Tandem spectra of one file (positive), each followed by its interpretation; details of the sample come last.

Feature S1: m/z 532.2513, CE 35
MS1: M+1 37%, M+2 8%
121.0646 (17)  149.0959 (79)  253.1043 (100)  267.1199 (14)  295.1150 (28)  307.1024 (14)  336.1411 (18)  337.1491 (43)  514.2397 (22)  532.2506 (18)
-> Precursor loses H2O to 514.2397. Candidate ion formulas, none certain: C26H39NNaO9+ 0.82. Top candidate: [M+Na]+ of C26H39NO9. If C26H39NNaO9+: assigned ions: 514.2397 C26H37NNaO8+, 337.1491 C14H25O9+, 336.1411 C15H23NNaO6+, 295.1150 C13H20NaO6+, 267.1199 C12H20NaO5+, 253.1043 C11H18NaO5+, 149.0959 C10H13O+, 121.0646 C8H9O+. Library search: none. Eluted at 13.5 min.

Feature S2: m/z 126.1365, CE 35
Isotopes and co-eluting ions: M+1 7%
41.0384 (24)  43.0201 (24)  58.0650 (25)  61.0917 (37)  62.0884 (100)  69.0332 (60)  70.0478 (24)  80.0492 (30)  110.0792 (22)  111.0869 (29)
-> No confident formula. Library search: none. Eluted at 13.7 min.

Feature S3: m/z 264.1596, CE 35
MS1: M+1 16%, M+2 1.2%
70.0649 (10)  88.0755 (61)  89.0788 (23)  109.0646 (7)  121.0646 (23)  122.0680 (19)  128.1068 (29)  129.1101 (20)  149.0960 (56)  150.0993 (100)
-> Ion C15H22NO3+, likely [M+H]+ of C15H21NO3; structure open. Estimated probability 0.96. Eluted at 13.7 min.
Assigned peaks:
  m/z 70.0649 C4H8N+
  m/z 88.0755 C4H10NO+
  m/z 109.0646 C7H9O+
  m/z 121.0646 C8H9O+
  m/z 128.1068 C7H14NO+
  m/z 149.0960 C10H13O+
Ranked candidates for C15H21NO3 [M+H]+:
  1-(4-methoxyphenyl)-2-methyl-2-morpholin-4-ylpropan-1-one, COc1ccc(C(=O)C(C)(C)N2CCOCC2)cc1, p=0.27
  1-(3-methoxyphenyl)-2-methyl-2-morpholin-4-ylpropan-1-one, COc1cccc(C(=O)C(C)(C)N2CCOCC2)c1, p=0.05
  2-(4-methoxyphenyl)-2-methyl-1-morpholin-4-ylpropan-1-one, COc1ccc(C(C)(C)C(=O)N2CCOCC2)cc1, p=0.04
  something else, p=0.64

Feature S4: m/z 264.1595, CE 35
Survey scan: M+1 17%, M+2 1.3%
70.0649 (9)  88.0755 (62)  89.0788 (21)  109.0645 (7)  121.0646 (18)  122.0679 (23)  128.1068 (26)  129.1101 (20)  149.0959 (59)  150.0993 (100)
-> Ion C15H22NO3+, likely [M+H]+ of C15H21NO3; structure open. Estimated probability 0.96. Eluted at 13.6 min.
Assigned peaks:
  m/z 70.0649 C4H8N+
  m/z 88.0755 C4H10NO+
  m/z 109.0645 C7H9O+
  m/z 121.0646 C8H9O+
  m/z 128.1068 C7H14NO+
  m/z 149.0959 C10H13O+
Ranked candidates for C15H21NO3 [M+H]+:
  1-(4-methoxyphenyl)-2-methyl-2-morpholin-4-ylpropan-1-one, COc1ccc(C(=O)C(C)(C)N2CCOCC2)cc1, p=0.27
  1-(3-methoxyphenyl)-2-methyl-2-morpholin-4-ylpropan-1-one, COc1cccc(C(=O)C(C)(C)N2CCOCC2)c1, p=0.05
  2-(4-methoxyphenyl)-2-methyl-1-morpholin-4-ylpropan-1-one, COc1ccc(C(C)(C)C(=O)N2CCOCC2)cc1, p=0.04
  something else, p=0.64

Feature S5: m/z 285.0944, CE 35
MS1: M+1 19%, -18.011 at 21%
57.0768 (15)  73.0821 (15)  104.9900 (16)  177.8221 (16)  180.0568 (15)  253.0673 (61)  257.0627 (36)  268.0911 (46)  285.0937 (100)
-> Precursor loses C2H4 to 257.0627, CH4O to 253.0673. Candidate ion formulas, none certain: C17H17O2S+ 0.74; C11H18NaO7+ 0.17. Top candidate: [M+H]+ of C17H16O2S. If C17H17O2S+: fragment formulas: 257.0627 C15H13O2S+, 253.0673 C16H13OS+. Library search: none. Eluted at 13.5 min.

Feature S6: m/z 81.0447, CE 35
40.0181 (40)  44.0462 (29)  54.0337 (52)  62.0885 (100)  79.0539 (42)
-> Ion formula C4H5N2+; adduct and structure open. Some main peaks are unassigned, so the spectrum may be mixed. Eluted at 13.6 min.

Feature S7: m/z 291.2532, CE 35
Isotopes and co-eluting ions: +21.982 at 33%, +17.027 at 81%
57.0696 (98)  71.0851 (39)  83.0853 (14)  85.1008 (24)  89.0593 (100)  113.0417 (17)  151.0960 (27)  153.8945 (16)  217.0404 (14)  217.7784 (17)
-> [M+H]+ of C16H34O4; probably 2-[2-(2-decoxyethoxy)ethoxy]ethanol, CCCCCCCCCCOCCOCCOCCO or a near isomer. Class: Organooxygen compounds. Estimated probability 0.70. Eluted at 13.7 min.
Assigned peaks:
  m/z 57.0696 C4H9+
  m/z 71.0851 C5H11+
  m/z 83.0853 C6H11+
  m/z 85.1008 C6H13+
  m/z 151.0960 C6H15O4+
Ranked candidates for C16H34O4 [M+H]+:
  2-[2-(2-decoxyethoxy)ethoxy]ethanol, CCCCCCCCCCOCCOCCOCCO, p=0.70
  2-[2-[2-(8-methylnonoxy)ethoxy]ethoxy]ethanol, CC(C)CCCCCCCOCCOCCOCCO, p=0.03
  something else, p=0.27

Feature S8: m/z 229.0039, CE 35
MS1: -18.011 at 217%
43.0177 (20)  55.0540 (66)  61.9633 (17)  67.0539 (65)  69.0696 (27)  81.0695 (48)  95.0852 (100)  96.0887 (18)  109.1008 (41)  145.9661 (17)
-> No confident formula. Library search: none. Eluted at 13.6 min.

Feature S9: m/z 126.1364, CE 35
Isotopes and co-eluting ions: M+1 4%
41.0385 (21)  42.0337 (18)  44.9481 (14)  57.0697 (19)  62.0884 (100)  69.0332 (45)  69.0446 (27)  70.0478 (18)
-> No confident formula. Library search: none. Eluted at 13.6 min.

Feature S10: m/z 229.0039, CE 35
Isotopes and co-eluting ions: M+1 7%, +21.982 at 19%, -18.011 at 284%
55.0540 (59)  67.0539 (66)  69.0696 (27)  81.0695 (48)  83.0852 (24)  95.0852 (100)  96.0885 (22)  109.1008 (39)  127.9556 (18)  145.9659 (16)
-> No confident formula. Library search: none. Eluted at 13.7 min.

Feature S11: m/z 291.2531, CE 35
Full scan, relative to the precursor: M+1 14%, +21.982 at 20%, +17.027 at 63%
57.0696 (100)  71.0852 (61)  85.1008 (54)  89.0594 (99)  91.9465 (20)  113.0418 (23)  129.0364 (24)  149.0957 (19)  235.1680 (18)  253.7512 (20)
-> Tentatively 2-[2-(2-decoxyethoxy)ethoxy]ethanol, CCCCCCCCCCOCCOCCOCCO or a related isomer (C16H34O4, [M+H]+). Class: Organooxygen compounds. Estimated probability 0.70. Eluted at 13.6 min.
Assigned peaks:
  m/z 57.0696 C4H9+
  m/z 71.0852 C5H11+
  m/z 85.1008 C6H13+
Ranked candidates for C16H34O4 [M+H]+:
  2-[2-(2-decoxyethoxy)ethoxy]ethanol, CCCCCCCCCCOCCOCCOCCO, p=0.70
  2-[2-[2-(8-methylnonoxy)ethoxy]ethoxy]ethanol, CC(C)CCCCCCCOCCOCCOCCO, p=0.03
  something else, p=0.27

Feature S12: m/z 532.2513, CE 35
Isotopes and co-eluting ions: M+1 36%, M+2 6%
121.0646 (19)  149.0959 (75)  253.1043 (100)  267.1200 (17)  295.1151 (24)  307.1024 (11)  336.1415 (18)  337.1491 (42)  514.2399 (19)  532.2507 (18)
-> Precursor loses H2O to 514.2399. Candidate ion formulas, none certain: C26H39NNaO9+ 0.74. Top candidate: [M+Na]+ of C26H39NO9. If C26H39NNaO9+: main product ions: 514.2399 C26H37NNaO8+, 337.1491 C14H25O9+, 336.1415 C15H23NNaO6+, 295.1151 C13H20NaO6+, 267.1200 C12H20NaO5+, 253.1043 C11H18NaO5+, 149.0959 C10H13O+, 121.0646 C8H9O+. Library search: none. Eluted at 13.6 min.

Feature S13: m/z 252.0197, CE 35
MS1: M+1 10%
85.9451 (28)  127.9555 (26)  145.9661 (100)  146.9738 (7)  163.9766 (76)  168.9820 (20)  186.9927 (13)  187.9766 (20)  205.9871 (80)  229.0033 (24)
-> Reads as inorganic or metal-containing ion. Estimated probability 0.80. Eluted at 13.5 min.

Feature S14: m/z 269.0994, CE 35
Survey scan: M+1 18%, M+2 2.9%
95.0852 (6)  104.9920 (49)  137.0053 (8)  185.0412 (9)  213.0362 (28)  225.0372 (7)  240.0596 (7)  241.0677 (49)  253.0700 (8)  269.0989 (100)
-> Ion formula C17H17OS+; adduct and structure open. Class: Benzothiophenes. Estimated probability 0.96. Eluted at 13.6 min.
Assigned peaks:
  m/z 95.0852 C7H11+
  m/z 137.0053 C7H5OS+
  m/z 185.0412 C12H9S+
  m/z 213.0362 C13H9OS+
  m/z 240.0596 C15H12OS+•
  m/z 241.0677 C15H13OS+
  m/z 269.0989 precursor

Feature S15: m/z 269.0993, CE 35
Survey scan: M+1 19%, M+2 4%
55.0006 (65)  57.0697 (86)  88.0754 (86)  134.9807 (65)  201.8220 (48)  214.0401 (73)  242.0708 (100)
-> Ion formula C17H17OS+; adduct and structure open. This scan alone may not settle the call. Some main peaks are unassigned, so the spectrum may be mixed. Eluted at 13.5 min.

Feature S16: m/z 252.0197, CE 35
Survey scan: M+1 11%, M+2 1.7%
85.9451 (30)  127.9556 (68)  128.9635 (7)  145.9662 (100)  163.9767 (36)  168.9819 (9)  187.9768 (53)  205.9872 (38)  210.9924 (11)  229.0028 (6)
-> Reads as inorganic or metal-containing ion. Estimated probability 0.80. Eluted at 13.7 min.

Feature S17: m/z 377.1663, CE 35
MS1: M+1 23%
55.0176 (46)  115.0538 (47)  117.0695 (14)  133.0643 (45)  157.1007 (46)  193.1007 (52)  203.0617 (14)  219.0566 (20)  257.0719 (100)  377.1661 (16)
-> Best ion formula, uncertain: C24H26O2P+. Eluted at 13.7 min.

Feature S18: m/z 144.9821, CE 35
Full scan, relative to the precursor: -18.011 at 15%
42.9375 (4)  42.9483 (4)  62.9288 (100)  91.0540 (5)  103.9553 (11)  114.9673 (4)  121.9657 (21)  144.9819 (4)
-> Reads as inorganic or metal-containing ion. Estimated probability 0.80. Eluted at 13.7 min.

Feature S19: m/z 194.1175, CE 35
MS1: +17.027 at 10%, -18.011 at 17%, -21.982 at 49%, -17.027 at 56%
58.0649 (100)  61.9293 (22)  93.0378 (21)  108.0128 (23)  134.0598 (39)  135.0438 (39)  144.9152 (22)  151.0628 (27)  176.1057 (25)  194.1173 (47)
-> Precursor loses H2O to 176.1057, C3H9N to 135.0438. Fragments with one fitting formula: 58.0649 C3H8N+. No confident formula. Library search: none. Eluted at 13.5 min.

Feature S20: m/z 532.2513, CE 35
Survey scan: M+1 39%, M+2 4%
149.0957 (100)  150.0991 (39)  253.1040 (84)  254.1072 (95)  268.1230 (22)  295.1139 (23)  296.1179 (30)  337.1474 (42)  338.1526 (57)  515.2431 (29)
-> Fragments with one fitting formula: 149.0957 C10H13O+. No confident formula. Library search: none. Eluted at 13.5 min.

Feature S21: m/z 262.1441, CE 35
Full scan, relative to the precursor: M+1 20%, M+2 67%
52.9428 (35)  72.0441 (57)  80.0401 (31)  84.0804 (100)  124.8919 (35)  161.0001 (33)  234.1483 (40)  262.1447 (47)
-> Best ion formula, uncertain: C15H20NO3+. This scan alone may not settle the call. Estimated probability 0.71. Eluted at 13.5 min.
Assigned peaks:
  m/z 72.0441 C3H6NO+
  m/z 84.0804 C5H10N+
  m/z 234.1483 C14H20NO2+
  m/z 262.1447 precursor

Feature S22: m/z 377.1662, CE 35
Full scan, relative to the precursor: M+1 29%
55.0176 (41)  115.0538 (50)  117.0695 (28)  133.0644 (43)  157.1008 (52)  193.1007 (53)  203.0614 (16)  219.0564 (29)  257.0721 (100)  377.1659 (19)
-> Best ion formula, uncertain: C24H26O2P+. Eluted at 13.6 min.

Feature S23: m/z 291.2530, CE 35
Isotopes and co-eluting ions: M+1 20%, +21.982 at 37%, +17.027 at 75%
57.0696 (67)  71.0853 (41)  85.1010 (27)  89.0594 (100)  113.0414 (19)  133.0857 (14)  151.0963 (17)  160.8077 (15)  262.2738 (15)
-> [M+H]+ of C16H34O4; probably 2-[2-(2-decoxyethoxy)ethoxy]ethanol, CCCCCCCCCCOCCOCCOCCO or a near isomer. Class: Organooxygen compounds. Estimated probability 0.72. Eluted at 13.5 min.
Assigned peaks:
  m/z 57.0696 C4H9+
  m/z 71.0853 C5H11+
  m/z 85.1010 C6H13+
  m/z 151.0963 C6H15O4+
Ranked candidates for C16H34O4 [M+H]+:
  2-[2-(2-decoxyethoxy)ethoxy]ethanol, CCCCCCCCCCOCCOCCOCCO, p=0.72
  2-[2-[2-(8-methylnonoxy)ethoxy]ethoxy]ethanol, CC(C)CCCCCCCOCCOCCOCCO, p=0.03
  something else, p=0.25

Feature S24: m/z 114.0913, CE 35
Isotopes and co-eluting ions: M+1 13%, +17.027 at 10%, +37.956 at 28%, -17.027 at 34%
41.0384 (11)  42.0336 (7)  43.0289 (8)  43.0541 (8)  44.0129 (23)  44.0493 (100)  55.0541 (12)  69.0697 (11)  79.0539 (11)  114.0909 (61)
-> [M+H]+ of C6H11NO; probably Caprolactam, OC1=NCCCCC1 or a near isomer. Class: Lactams. Estimated probability 0.77. Eluted at 13.7 min.
Assigned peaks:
  m/z 41.0384 C3H5+
  m/z 42.0336 C2H4N+
  m/z 43.0541 C3H7+
  m/z 44.0129 CH2NO+
  m/z 44.0493 C2H6N+
  m/z 55.0541 C4H7+
  m/z 69.0697 C5H9+
  m/z 79.0539 C6H7+
  m/z 114.0909 precursor
Ranked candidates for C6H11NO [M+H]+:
  Caprolactam, OC1=NCCCCC1, p=0.40
  Cyclohexanone oxime, ON=C1CCCCC1, p=0.09
  something else, p=0.51

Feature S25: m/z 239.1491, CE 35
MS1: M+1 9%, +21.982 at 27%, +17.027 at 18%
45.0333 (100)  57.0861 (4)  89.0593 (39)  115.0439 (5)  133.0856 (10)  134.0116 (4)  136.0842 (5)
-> [M+H]+ of C10H22O6; probably pentaethylene glycol, OCCOCCOCCOCCOCCO or a near isomer. Class: Organooxygen compounds. Estimated probability 0.80. Eluted at 13.5 min.
Assigned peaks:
  m/z 45.0333 C2H5O+
  m/z 89.0593 C4H9O2+
  m/z 133.0856 C6H13O3+
Ranked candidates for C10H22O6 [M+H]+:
  pentaethylene glycol, OCCOCCOCCOCCOCCO, p=0.49
  something else, p=0.51

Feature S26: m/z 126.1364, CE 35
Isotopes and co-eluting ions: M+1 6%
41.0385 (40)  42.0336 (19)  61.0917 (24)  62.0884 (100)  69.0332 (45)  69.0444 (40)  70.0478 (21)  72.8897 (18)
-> No confident formula. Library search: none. Eluted at 13.5 min.

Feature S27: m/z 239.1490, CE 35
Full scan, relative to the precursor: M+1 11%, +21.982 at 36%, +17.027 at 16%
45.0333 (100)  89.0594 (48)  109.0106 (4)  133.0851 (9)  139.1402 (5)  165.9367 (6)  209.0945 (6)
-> [M+H]+ of C10H22O6; probably pentaethylene glycol, OCCOCCOCCOCCOCCO or a near isomer. Class: Organooxygen compounds. Estimated probability 0.80. Eluted at 13.6 min.
Assigned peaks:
  m/z 45.0333 C2H5O+
  m/z 89.0594 C4H9O2+
  m/z 133.0851 C6H13O3+
Ranked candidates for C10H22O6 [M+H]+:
  pentaethylene glycol, OCCOCCOCCOCCOCCO, p=0.49
  something else, p=0.51

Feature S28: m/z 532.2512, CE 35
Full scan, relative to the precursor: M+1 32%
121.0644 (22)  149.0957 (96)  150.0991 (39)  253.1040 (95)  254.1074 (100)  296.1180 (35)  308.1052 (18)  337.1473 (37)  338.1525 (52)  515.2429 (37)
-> Fragments with one fitting formula: 149.0957 C10H13O+, 121.0644 C8H9O+. No confident formula. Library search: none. Eluted at 13.6 min.

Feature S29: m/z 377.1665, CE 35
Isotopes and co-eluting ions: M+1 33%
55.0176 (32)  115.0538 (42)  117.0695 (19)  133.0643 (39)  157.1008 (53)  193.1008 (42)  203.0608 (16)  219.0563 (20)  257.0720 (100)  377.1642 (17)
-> Best ion formula, uncertain: C24H26O2P+. Eluted at 13.5 min.

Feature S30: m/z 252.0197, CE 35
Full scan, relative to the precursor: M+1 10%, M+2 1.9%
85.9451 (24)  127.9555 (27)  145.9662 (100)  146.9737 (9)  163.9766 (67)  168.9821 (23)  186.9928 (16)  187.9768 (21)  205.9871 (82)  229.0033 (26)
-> Reads as inorganic or metal-containing ion. Estimated probability 0.80. Eluted at 13.6 min.

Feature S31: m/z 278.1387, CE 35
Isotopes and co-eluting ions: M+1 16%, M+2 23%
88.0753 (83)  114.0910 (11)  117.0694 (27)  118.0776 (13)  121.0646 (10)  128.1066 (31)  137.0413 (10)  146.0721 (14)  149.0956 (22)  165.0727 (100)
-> Ion C15H20NO4+, likely [M+H]+ of C15H19NO4; structure open. Class: Carboxylic acids and derivatives. This scan alone may not settle the call. Estimated probability 0.91. Eluted at 13.5 min.
Assigned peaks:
  m/z 88.0753 C4H10NO+
  m/z 114.0910 C6H12NO+
  m/z 117.0694 C9H9+
  m/z 118.0776 C9H10+•
  m/z 121.0646 C8H9O+
  m/z 128.1066 C7H14NO+
  m/z 146.0721 C10H10O+•
  m/z 149.0956 C10H13O+

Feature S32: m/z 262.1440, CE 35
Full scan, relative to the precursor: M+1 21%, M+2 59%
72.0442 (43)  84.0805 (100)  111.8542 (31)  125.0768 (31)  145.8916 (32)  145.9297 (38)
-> Best ion formula, uncertain: C15H20NO3+. This scan alone may not settle the call. Estimated probability 0.79. Eluted at 13.6 min.
Assigned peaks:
  m/z 72.0442 C3H6NO+
  m/z 84.0805 C5H10N+

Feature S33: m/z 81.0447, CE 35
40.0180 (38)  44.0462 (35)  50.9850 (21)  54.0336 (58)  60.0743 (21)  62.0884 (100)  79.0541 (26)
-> Best ion formula, uncertain: C4H5N2+. Some main peaks are unassigned, so the spectrum may be mixed. Eluted at 13.7 min.

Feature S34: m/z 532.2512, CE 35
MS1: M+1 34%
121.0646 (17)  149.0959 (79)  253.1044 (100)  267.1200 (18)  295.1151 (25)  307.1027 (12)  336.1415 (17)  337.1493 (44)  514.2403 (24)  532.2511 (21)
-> Fragments with one fitting formula: 149.0959 C10H13O+, 121.0646 C8H9O+. No confident formula. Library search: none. Eluted at 13.7 min.

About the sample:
Species: Homo sapiens
Instrument: Thermo Orbitrap Fusion Lumos Tribrid
Clinical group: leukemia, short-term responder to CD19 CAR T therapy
Time: day 28 after CAR T infusion
Treatment: CD19 CAR T cell therapy
Method: HILIC positive
Material: bone marrow serum
Sample: outcome: Short term responders
Dataset: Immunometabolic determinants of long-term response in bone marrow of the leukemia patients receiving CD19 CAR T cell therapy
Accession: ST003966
